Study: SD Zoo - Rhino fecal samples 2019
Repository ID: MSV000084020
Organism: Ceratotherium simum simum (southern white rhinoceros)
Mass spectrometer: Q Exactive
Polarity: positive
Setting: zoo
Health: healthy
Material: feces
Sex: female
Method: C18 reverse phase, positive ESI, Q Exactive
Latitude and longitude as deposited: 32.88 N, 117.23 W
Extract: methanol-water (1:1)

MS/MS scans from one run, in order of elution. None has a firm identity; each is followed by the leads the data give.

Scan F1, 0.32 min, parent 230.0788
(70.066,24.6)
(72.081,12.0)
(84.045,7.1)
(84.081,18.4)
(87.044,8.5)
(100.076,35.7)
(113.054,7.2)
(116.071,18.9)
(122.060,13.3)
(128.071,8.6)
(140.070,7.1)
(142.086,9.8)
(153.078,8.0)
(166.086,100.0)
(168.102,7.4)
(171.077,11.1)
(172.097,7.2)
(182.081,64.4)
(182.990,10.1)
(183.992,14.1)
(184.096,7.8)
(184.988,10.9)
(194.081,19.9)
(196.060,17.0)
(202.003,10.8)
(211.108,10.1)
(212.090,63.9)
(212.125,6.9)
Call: Tentative composition C11H13NNaO3+. A better scan would help confirm this.
Fragment ions: 70.066 C4H8N+ (loss of C7H5NaO3); 72.081 C4H10N+ (loss of C7H3NaO3); 84.045 C4H6NO+ (loss of C7H7NaO2); 84.081 C5H10N+ (loss of C6H3NaO3); 87.044 C4H7O2+ (loss of C7H6NNaO); 100.076 C5H10NO+ (loss of C6H3NaO2); 116.071 C5H10NO2+ (loss of C6H3NaO); 122.060 C7H8NO+ (loss of C4H5NaO2); 128.071 C6H10NO2+ (loss of C5H3NaO); 140.070 C7H10NO2+ (loss of C4H3NaO); 142.086 C7H12NO2+ (loss of C4HNaO); 166.086 C9H12NO2+ (loss of C2HNaO); 182.081 C9H12NO3+ (loss of C2HNa); 194.081 C10H12NO3+ (loss of CHNa)

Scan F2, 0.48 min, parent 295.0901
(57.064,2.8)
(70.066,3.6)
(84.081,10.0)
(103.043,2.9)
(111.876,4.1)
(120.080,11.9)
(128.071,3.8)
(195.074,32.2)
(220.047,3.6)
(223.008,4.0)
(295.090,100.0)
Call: Tentative composition C11H16N2NaO6+. This ion alone may not settle the call.
Fragment ions: 70.066 C4H8N+; 84.081 C5H10N+; 120.080 C8H10N+ (loss of C3H6NNaO6); 128.071 C6H10NO2+ (loss of C5H6NNaO4); 195.074 C7H12N2NaO3+ (loss of C4H4O3); 223.008 C7H6NNaO6+•; 295.090 precursor

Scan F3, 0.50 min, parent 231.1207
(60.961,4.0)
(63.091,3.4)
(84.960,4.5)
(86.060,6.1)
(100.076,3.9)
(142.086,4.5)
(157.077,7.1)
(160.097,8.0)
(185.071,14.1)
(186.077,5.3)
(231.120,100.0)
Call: Fragments with one fitting formula: 160.097 C7H14NO3+, 100.076 C5H10NO+, 86.060 C4H8NO+. Formula: undetermined. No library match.

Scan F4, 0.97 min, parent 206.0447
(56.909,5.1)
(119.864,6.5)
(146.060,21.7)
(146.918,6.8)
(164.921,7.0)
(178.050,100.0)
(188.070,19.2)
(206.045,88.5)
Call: Tentatively xanthurenic acid, O=C(O)c1cc(O)c2cccc(O)c2n1 (C10H7NO4, [M+H]+). Likely class: Quinolines and derivatives.
Fragment ions: 178.050 C9H8NO3+ (loss of CO); 206.045 precursor
Chance of each structure for C10H7NO4 [M+H]+: xanthurenic acid, O=C(O)c1cc(O)c2cccc(O)c2n1, p=0.58; not listed, p=0.42

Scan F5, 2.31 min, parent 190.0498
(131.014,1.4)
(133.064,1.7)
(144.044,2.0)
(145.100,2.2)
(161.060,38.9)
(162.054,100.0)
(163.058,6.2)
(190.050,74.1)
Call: Tentatively Kynurenic acid, O=C(O)c1cc(=O)c2ccccc2[nH]1 (C10H7NO3, [M+H]+).
Fragment ions: 162.054 C9H8NO2+ (loss of CO); 190.050 precursor
Chance of each structure for C10H7NO3 [M+H]+: Kynurenic acid, O=C(O)c1cc(=O)c2ccccc2[nH]1, p=0.61; 8-hydroxy-2-quinolinecarboxylic acid, O=C(O)c1ccc2cccc(O)c2n1, p=0.05; 8-amino-4-hydroxynaphthalene-1,2-dione, Nc1cccc2c1C(=O)C(=O)C=C2O, p=0.04; not listed, p=0.30

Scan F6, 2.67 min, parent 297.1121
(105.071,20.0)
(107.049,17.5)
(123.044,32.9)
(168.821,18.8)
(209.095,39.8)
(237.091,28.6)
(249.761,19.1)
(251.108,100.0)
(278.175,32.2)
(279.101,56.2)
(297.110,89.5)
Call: Ion formula C18H17O4+; adduct and structure open.
Fragment ions: 105.071 C8H9+ (loss of C10H8O4); 107.049 C7H7O+ (loss of C11H10O3); 123.044 C7H7O2+ (loss of C11H10O2); 209.095 C15H13O+ (loss of C3H4O3); 237.091 C16H13O2+ (loss of C2H4O2); 279.101 C18H15O3+ (loss of H2O); 297.110 precursor
Chance of each structure for C18H16O4 [M+H]+: Cc1coc2c1C(=O)C(=O)c1ccc3c(c1-2)CCCC3CO, p=0.20; Cc1ccc2c(=O)c3ccc(C)c(CC(=O)O)c3oc2c1C, p=0.06; Cc1ccc2c(=O)c3c(oc2c1C)C(CC(=O)O)C=CC=C3, p=0.03; not listed, p=0.71

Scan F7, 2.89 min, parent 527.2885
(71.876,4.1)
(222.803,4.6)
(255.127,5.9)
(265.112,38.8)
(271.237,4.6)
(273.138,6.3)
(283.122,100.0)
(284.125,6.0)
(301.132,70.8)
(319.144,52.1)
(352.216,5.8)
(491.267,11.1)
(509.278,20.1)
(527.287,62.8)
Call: Losses from the precursor: H2O to 509.278, 2 H2O to 491.267. Formula: undetermined. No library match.

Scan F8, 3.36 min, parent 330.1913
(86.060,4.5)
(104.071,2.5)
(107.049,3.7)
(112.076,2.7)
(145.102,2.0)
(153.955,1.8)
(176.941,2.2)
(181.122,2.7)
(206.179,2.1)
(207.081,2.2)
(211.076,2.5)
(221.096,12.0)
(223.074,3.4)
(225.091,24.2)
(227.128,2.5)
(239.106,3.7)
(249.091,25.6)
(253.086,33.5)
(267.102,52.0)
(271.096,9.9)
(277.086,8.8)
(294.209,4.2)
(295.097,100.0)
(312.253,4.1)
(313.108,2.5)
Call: Ion formula C16H28NO6+; adduct and structure open. A better scan would help confirm this. Some main peaks are unassigned, so the spectrum may be mixed.

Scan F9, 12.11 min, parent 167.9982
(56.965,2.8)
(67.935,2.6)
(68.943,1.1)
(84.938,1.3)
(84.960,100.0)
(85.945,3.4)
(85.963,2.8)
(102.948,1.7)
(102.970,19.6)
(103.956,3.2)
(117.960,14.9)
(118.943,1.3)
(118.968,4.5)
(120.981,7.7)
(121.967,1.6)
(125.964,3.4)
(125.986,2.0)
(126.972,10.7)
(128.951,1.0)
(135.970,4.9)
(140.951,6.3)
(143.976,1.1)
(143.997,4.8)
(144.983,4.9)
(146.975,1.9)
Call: Reads as inorganic or metal-containing ion.
